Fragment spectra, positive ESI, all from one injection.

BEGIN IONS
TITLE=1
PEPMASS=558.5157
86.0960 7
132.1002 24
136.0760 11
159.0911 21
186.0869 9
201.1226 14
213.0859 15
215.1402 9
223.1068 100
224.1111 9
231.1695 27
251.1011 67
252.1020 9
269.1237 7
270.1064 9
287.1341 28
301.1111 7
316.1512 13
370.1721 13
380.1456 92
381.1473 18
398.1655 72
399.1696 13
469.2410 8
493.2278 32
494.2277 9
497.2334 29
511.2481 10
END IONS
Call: Small ions: 159.0911 C10H11N2+, 136.0760 C8H10NO+, 86.0960 C5H12N+. Retention time: 246 s.

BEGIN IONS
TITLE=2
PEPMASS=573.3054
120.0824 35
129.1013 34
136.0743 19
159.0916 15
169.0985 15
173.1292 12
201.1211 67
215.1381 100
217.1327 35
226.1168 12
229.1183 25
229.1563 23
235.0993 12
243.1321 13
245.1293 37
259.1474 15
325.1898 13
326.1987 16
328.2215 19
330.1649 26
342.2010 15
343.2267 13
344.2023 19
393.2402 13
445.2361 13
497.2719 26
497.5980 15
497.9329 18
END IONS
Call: Neutral losses: C6H12O6 to 393.2402. Retention time: 249 s.

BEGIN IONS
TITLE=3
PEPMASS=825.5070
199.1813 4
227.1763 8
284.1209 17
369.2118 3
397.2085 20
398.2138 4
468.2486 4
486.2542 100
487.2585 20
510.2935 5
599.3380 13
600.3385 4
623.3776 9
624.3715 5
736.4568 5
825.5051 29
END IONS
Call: Assigned ions: 736.4568 C36H62N7O9+, 510.2935 C24H40N5O7+, 486.2542 C21H36N5O8+. Tentative composition C39H69N8O11+. Confidence 0.76. Retention time: 254 s.

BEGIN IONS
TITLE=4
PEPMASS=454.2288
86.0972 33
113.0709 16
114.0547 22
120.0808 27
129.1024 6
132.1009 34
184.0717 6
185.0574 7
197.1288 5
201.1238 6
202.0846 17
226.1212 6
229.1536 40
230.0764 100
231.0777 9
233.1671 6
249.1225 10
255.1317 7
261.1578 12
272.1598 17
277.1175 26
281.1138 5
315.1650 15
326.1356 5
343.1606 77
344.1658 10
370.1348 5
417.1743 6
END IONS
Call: Small ions: 120.0808 C8H10N+, 114.0547 C5H8NO2+, 86.0972 C5H12N+. Retention time: 248 s.

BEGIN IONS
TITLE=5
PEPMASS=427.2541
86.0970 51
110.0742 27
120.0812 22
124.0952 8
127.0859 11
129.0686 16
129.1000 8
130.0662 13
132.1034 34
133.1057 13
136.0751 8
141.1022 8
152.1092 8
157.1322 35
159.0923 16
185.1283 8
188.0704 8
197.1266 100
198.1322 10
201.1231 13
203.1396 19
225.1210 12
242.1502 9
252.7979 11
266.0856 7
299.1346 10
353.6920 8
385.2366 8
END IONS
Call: Tentative composition C20H35N4O6+. Retention time: 241 s.

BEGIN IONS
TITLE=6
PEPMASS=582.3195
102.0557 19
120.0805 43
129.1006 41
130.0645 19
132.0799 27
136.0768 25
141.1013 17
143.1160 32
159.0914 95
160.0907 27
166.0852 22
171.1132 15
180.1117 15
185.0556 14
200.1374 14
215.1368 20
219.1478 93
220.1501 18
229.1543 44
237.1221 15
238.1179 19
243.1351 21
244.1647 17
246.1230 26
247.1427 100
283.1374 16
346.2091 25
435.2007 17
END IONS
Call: Small ions: 159.0914 C10H11N2+, 132.0799 C9H10N+, 120.0805 C8H10N+. Retention time: 254 s.

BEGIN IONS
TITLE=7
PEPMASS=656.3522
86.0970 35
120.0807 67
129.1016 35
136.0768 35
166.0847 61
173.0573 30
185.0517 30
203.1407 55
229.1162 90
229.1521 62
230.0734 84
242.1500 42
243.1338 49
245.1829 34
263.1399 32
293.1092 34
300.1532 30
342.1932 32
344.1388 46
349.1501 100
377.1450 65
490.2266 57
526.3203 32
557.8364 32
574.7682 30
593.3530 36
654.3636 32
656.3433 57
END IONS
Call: Small ions: 120.0807 C8H10N+, 86.0970 C5H12N+. Retention time: 254 s.

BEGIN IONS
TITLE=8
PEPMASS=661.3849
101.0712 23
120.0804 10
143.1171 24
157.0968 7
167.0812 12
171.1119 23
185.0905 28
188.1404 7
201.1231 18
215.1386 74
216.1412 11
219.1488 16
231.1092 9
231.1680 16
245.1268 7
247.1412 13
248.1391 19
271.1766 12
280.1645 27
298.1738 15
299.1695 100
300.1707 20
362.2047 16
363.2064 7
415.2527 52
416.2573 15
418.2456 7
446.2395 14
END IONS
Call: Small ions: 120.0804 C8H10N+, 101.0712 C4H9N2O+. Retention time: 246 s.

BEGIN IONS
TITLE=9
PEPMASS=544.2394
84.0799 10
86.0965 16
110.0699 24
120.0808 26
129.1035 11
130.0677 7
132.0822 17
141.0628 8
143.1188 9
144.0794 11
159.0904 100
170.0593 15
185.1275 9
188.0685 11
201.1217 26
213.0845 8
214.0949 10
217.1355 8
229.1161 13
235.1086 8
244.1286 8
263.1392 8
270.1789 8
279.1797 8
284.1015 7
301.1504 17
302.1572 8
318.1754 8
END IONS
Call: Tentative composition C26H34N5O8+. This scan alone may not settle the call. Confidence 0.78. Retention time: 256 s.

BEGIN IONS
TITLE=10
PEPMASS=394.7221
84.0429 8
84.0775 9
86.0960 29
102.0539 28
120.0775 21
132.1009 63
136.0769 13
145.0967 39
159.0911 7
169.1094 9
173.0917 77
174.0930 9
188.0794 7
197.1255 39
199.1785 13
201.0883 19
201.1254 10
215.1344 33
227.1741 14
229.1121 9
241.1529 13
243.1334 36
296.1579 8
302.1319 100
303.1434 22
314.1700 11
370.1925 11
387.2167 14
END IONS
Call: Small ions: 145.0967 C6H13N2O2+, 102.0539 C4H8NO2+, 86.0960 C5H12N+. Retention time: 251 s.

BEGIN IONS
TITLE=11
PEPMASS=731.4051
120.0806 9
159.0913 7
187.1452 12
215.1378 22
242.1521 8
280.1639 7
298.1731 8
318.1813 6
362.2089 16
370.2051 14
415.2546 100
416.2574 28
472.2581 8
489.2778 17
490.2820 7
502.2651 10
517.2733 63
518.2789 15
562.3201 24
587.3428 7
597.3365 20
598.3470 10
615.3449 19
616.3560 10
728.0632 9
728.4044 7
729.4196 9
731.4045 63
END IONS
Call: Tentative composition C35H55N8O9+. This scan alone may not settle the call. Confidence 0.71. Retention time: 250 s.

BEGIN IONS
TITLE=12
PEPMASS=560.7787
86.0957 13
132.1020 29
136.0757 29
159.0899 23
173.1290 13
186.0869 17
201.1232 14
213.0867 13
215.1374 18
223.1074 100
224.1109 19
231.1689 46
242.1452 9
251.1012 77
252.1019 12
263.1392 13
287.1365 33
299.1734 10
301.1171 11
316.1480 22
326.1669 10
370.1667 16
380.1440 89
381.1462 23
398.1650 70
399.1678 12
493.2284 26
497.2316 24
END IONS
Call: Small ions: 136.0757 C8H10NO+, 132.1020 C6H14NO2+, 86.0957 C5H12N+. Retention time: 244 s.

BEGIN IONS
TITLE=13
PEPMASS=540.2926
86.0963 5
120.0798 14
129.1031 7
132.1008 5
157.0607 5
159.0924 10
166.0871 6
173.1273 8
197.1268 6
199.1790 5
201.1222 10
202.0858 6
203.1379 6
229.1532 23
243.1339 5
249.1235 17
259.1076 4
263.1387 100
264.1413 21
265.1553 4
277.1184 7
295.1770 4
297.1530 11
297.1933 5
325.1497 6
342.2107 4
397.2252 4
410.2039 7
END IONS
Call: Small ions: 120.0798 C8H10N+, 86.0963 C5H12N+. Retention time: 251 s.

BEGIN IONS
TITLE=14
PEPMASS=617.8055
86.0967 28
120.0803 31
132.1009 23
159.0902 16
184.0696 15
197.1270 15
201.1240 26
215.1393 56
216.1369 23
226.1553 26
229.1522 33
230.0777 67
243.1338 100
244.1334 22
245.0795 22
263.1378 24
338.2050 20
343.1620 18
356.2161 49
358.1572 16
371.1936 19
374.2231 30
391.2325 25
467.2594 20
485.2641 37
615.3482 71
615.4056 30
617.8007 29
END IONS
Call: Small ions: 120.0803 C8H10N+, 86.0967 C5H12N+. Retention time: 242 s.

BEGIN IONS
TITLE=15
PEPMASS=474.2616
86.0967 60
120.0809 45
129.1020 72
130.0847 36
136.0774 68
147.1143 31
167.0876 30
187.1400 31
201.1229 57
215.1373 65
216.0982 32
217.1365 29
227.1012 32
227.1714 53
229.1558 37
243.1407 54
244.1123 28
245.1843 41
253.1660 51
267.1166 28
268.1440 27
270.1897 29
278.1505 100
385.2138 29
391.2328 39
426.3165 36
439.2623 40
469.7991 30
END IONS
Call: Small ions: 120.0809 C8H10N+, 86.0967 C5H12N+. Retention time: 255 s.

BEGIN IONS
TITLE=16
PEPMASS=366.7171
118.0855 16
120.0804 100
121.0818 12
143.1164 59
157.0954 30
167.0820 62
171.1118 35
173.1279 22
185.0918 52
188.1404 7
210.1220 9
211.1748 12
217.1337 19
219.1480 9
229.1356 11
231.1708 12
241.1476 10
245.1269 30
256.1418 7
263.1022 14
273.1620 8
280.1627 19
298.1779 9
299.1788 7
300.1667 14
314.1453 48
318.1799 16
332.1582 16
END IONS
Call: Small ions: 120.0804 C8H10N+, 118.0855 C5H12NO2+. Retention time: 254 s.

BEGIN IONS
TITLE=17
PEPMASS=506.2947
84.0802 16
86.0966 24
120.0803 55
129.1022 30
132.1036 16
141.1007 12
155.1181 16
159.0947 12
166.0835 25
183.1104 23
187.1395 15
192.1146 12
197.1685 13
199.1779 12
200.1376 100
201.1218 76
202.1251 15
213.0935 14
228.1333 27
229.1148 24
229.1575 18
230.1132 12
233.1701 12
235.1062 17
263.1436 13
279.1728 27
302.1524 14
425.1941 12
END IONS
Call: Tentative composition C25H40N5O6+. This scan alone may not settle the call. Confidence 0.67. Retention time: 255 s.

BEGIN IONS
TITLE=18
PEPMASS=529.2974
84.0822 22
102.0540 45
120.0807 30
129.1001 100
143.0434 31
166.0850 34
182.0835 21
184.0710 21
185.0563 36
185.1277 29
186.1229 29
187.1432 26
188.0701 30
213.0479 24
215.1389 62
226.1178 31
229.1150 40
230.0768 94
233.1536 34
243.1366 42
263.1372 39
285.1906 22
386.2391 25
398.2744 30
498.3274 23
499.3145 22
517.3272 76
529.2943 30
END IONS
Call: Small ions: 120.0807 C8H10N+, 102.0540 C4H8NO2+. Retention time: 251 s.

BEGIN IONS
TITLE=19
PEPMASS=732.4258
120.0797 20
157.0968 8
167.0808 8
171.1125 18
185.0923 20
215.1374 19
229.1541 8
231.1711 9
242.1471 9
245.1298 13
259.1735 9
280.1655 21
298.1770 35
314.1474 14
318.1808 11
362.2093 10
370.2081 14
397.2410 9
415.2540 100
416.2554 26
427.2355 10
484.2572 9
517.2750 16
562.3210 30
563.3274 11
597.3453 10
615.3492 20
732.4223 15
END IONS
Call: C36H58N7O9+; most likely C36H57N7O9 as [M+H]+. No structure assigned. This scan alone may not settle the call. Confidence 0.86. Retention time: 251 s.

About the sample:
Species: Homo sapiens
Mass spectrometer: maXis
Study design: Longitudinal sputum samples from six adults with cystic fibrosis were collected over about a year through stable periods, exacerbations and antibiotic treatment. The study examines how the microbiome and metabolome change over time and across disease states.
Sample: method: Bruker maXis Impact II, C18 reversed-phase LC-MS/MS; extract: ethyl acetate and methanol; clinical group: cystic fibrosis; material: sputum
Project: Longitudinal CF Sputum Samples
